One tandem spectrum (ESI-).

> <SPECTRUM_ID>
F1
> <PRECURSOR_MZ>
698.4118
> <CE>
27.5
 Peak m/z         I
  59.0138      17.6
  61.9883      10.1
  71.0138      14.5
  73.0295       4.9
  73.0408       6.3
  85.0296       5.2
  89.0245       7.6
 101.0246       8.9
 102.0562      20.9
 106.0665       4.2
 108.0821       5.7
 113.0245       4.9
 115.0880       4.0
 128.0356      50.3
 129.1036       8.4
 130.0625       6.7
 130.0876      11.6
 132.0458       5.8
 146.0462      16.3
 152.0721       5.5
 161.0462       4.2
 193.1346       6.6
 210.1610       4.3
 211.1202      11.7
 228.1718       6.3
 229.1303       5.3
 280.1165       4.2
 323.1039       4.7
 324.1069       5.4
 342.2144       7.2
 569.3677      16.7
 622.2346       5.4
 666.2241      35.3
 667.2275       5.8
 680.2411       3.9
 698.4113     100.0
Small ions: 152.0721 C8H10NO2-, 130.0876 C6H12NO2-, 129.1036 C6H13N2O-, 128.0356 C5H6NO3-, 115.0880 C5H11N2O-, 113.0245 C5H5O3-, 108.0821 C7H10N-, 106.0665 C7H8N-, 102.0562 C4H8NO2-, 101.0246 C4H5O3-, 89.0245 C3H5O3-, 85.0296 C4H5O2-, 73.0408 C2H5N2O-, 73.0295 C3H5O2-, 71.0138 C3H3O2-, 59.0138 C2H3O2-. Possible markers: 89.0245 (lactate).

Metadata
Source given for the study: Carica papaya
Mass spectrometer: Q Exactive
Title: Reference metabolome of Carica papaya, several tissues, redundant spectra removed
